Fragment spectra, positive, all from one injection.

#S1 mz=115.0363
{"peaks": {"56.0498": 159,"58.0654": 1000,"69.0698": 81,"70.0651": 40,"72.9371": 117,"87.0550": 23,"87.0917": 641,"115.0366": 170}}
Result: Formula: undetermined. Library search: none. It comes off at 1.3 min.

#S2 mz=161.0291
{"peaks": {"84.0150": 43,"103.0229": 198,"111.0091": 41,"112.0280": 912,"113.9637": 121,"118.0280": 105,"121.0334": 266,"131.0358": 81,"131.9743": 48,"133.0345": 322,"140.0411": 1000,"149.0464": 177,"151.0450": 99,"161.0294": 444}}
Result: Likely magnesium adduct ion: MgC5H8NO2Na+. It comes off at 1.3 min.

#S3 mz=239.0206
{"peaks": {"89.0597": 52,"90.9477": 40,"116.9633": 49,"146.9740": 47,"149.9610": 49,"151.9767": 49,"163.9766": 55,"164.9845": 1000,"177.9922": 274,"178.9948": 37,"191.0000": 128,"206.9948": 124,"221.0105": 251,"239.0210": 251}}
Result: Likely iron adduct ion: FeC6H15O6+. It comes off at 1.3 min.

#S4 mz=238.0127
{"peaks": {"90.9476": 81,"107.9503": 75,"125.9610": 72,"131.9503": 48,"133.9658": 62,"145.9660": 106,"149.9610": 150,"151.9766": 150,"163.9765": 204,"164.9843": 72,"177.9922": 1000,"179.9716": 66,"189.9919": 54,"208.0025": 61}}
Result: Reads as inorganic or metal-containing ion. It comes off at 1.3 min.

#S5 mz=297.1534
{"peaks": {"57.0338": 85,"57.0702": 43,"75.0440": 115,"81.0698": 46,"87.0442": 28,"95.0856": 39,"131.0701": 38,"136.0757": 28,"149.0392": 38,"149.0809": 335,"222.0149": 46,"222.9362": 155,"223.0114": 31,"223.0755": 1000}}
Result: Ion formula probably C12H25O8+. This scan alone may not settle the call. Some main peaks are unassigned, so the spectrum may be mixed. It comes off at 1.4 min.

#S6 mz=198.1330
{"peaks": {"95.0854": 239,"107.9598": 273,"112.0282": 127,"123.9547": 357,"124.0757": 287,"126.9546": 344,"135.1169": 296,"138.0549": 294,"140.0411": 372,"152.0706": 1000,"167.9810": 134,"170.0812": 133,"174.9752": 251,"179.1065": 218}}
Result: The ion is C7H20NO5+. This scan alone may not settle the call. Some main peaks are unassigned, so the spectrum may be mixed. It comes off at 1.4 min.

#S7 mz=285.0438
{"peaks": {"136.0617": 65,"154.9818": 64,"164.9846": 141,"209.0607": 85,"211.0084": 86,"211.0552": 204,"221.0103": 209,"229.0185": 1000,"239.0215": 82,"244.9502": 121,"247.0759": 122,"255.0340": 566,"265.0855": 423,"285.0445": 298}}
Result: Neutral losses: CH2O to 255.0340. Formula: undetermined. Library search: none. It comes off at 1.4 min.

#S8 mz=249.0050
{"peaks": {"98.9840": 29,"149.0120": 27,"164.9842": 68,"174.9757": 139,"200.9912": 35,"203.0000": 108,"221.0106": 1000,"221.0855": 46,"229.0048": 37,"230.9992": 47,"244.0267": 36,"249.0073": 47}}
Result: Neutral losses: CO to 221.0106, CH2O2 to 203.0000. Formula candidates: C11H6ClN2O3+, score 0.08. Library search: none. It comes off at 1.4 min.

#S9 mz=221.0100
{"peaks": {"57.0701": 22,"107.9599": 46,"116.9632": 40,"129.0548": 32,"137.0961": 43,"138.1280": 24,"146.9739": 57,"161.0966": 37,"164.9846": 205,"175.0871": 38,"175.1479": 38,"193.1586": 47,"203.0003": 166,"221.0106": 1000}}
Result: Likely iron adduct ion: FeC6H13O5+. It comes off at 1.4 min.

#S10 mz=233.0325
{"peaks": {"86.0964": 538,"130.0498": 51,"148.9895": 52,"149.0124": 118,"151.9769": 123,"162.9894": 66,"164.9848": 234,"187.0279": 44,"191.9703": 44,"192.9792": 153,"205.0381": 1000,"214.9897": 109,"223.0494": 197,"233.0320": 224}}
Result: Likely iron adduct ion: FeC5H13N4O3+. It comes off at 1.4 min.

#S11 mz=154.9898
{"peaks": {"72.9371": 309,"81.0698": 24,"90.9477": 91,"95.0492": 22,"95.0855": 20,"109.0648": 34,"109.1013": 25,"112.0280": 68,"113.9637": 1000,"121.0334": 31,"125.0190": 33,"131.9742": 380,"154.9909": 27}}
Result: Reads as inorganic or metal-containing ion. It comes off at 1.4 min.

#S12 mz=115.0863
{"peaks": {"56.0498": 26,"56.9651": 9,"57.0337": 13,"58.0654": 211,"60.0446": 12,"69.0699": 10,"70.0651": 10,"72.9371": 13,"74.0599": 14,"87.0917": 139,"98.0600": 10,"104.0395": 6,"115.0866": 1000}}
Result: Tentatively 1,3-Dimethyl-2-imidazolidinone, CN1CCN(C)C1=O (C5H10N2O, [M+H]+). It comes off at 1.4 min.
Chance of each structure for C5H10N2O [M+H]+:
  1,3-Dimethyl-2-imidazolidinone, CN1CCN(C)C1=O: 0.67
  1-methylpiperazin-2-one, CN1CCNCC1=O: 0.07
  none of these: 0.26
Fragment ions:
  56.0498 C3H6N+ (loss of C2H5NO)
  57.0337 C3H5O+ (loss of C2H6N2)
  58.0654 C3H8N+ (loss of C2H3NO)
  60.0446 C2H6NO+ (loss of C3H5N)
  70.0651 C4H8N+ (loss of CH3NO)
  74.0599 C3H8NO+ (loss of C2H3N)
  87.0917 C4H11N2+ (loss of CO)
  98.0600 C5H8NO+ (loss of NH3)
  115.0866 C5H11N2O+ (precursor)

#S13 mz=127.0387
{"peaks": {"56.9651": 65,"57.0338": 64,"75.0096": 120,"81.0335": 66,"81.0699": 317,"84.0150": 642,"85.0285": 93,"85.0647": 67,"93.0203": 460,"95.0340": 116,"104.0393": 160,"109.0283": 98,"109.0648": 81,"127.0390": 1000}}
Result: The ion is C6H7O3+. Some main peaks are unassigned, so the spectrum may be mixed. It comes off at 1.4 min.

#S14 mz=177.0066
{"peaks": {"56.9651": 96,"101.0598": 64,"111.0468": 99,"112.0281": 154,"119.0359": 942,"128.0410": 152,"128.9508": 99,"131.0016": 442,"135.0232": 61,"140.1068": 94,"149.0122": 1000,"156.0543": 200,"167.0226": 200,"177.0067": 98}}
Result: Reads as metal adduct ion. This scan alone may not settle the call. It comes off at 1.5 min.

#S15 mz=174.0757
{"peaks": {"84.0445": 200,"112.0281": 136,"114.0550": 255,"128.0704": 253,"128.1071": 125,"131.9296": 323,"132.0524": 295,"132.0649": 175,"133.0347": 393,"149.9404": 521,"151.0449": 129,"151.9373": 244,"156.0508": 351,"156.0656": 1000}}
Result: Likely formula C7H11NO4 ([M+H]+, ion C7H12NO4+). It comes off at 1.5 min.

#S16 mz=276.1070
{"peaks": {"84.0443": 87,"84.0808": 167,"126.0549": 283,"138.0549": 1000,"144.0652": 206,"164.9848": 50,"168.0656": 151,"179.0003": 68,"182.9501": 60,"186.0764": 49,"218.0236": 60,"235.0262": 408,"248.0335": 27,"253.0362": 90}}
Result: [M+H-H2O]+ of C11H19NO8, probably N-Acetylmuramic Acid, CC(=O)NC1C(O)OC(CO)C(O)C1OC(C)C(=O)O. Class: Organooxygen compounds. It comes off at 1.5 min.
Chance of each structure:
  N-Acetylmuramic Acid, CC(=O)NC1C(O)OC(CO)C(O)C1OC(C)C(=O)O as [M+H-H2O]+: 0.73
  CC(O)=NC1C2OCC(O2)C(O)C1OC(C)C(=O)O as [M+H]+: 0.13
  none of these: 0.14
Fragment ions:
  84.0443 C4H6NO+ (loss of C7H12O6)
  84.0808 C5H10N+ (loss of C6H8O7)
  126.0549 C6H8NO2+ (loss of C5H10O5)
  138.0549 C7H8NO2+ (loss of C4H10O5)
  144.0652 C6H10NO3+ (loss of C5H8O4)
  168.0656 C8H10NO3+ (loss of C3H8O4)
  186.0764 C8H12NO4+ (loss of C3H6O3)

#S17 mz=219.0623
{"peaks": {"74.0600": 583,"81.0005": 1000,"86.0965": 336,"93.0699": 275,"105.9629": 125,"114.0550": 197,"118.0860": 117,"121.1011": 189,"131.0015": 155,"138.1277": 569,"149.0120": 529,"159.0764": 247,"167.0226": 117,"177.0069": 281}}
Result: Small ions: 159.0764 C6H11N2O3+, 114.0550 C5H8NO2+, 93.0699 C7H9+, 86.0965 C5H12N+, 74.0600 C3H8NO+. Commonly read as 86.0965 (leucine or isoleucine immonium), though other structures fit. Formula: undetermined. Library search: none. It comes off at 1.5 min.

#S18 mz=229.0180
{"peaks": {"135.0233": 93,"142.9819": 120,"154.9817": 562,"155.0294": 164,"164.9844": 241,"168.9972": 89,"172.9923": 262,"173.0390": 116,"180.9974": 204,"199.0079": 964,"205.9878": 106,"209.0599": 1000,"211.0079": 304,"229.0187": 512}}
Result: Neutral losses: H2O to 211.0079, CH2O to 199.0079. Formula: undetermined. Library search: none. It comes off at 1.5 min.

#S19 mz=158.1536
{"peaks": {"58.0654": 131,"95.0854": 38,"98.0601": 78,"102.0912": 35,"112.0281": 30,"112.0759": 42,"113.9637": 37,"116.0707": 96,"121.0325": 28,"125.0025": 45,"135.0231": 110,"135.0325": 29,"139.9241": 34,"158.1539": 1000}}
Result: Ion formula probably C9H20NO+. It comes off at 1.5 min.

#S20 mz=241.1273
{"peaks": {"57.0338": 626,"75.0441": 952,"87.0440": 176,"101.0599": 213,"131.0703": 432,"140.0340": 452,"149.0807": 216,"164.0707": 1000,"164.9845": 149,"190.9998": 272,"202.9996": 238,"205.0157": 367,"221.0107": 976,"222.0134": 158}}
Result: Likely formula C9H20O7 ([M+H]+, ion C9H21O7+). Some main peaks are unassigned, so the spectrum may be mixed. It comes off at 1.6 min.

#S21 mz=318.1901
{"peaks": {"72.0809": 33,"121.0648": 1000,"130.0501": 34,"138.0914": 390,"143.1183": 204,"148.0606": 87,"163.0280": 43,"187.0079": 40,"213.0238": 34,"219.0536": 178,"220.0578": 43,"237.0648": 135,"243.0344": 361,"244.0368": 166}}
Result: Ion formula probably C15H28NO6+. This spectrum alone may not be enough to confirm it. It comes off at 1.6 min.
Fragment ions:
  121.0648 C8H9O+ (loss of C7H19NO5)

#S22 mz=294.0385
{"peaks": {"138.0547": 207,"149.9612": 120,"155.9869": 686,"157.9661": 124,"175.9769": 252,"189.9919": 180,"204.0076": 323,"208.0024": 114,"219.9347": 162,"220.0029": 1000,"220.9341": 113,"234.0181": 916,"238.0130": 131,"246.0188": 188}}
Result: Likely iron adduct ion: FeC9H18O7+. It comes off at 1.6 min.

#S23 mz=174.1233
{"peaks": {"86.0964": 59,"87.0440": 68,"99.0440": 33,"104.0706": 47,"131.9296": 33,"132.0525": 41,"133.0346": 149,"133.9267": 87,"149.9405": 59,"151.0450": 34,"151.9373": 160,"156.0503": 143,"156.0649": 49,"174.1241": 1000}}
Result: Likely formula C7H15N3O2 ([M+H]+, ion C7H16N3O2+). It comes off at 1.6 min.

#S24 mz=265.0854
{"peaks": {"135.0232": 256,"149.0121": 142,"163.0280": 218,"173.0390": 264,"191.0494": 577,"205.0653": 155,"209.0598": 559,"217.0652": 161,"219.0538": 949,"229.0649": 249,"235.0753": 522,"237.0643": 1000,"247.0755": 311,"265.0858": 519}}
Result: Likely calcium adduct ion: CaC12H16N3Na+. It comes off at 1.6 min.

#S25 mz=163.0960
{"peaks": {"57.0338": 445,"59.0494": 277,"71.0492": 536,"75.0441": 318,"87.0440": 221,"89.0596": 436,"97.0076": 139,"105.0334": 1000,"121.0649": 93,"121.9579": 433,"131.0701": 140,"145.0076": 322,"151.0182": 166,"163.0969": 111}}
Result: Likely formula C7H14O4 ([M+H]+, ion C7H15O4+). It comes off at 1.6 min.
Fragment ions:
  57.0338 C3H5O+ (loss of C4H10O3)
  59.0494 C3H7O+ (loss of C4H8O3)
  71.0492 C4H7O+ (loss of C3H8O3)
  75.0441 C3H7O2+ (loss of C4H8O2)
  87.0440 C4H7O2+ (loss of C3H8O2)
  89.0596 C4H9O2+ (loss of C3H6O2)
  131.0701 C6H11O3+ (loss of CH4O)
  163.0969 C7H15O4+ (precursor)

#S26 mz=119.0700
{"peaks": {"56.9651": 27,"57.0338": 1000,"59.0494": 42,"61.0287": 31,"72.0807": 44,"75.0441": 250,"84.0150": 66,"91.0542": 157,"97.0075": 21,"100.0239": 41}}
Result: Likely formula C5H10O3 ([M+H]+, ion C5H11O3+). It comes off at 1.6 min.
Fragment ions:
  57.0338 C3H5O+ (loss of C2H6O2)
  59.0494 C3H7O+ (loss of C2H4O2)
  75.0441 C3H7O2+ (loss of C2H4O)

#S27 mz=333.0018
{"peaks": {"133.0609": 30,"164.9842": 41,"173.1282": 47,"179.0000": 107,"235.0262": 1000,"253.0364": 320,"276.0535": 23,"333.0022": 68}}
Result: Neutral losses: HPO3 to 253.0364, H3PO4 to 235.0262. Formula: undetermined. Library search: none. It comes off at 1.7 min.

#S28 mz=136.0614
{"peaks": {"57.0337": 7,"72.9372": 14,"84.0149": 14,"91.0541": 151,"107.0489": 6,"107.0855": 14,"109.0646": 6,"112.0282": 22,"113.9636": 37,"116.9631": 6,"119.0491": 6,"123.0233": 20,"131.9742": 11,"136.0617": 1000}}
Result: Ion formula probably C5H6N5+. It comes off at 1.7 min.

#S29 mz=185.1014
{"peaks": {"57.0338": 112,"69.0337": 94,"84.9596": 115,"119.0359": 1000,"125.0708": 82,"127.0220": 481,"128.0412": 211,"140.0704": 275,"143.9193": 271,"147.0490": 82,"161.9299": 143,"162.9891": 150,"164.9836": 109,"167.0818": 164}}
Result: The ion is C6H17O6+. Another ion of the same compound would help confirm this. Some main peaks are unassigned, so the spectrum may be mixed. It comes off at 1.7 min.

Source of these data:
Sample origin: Mandrillus sphinx
Acquired on: Q Exactive
Study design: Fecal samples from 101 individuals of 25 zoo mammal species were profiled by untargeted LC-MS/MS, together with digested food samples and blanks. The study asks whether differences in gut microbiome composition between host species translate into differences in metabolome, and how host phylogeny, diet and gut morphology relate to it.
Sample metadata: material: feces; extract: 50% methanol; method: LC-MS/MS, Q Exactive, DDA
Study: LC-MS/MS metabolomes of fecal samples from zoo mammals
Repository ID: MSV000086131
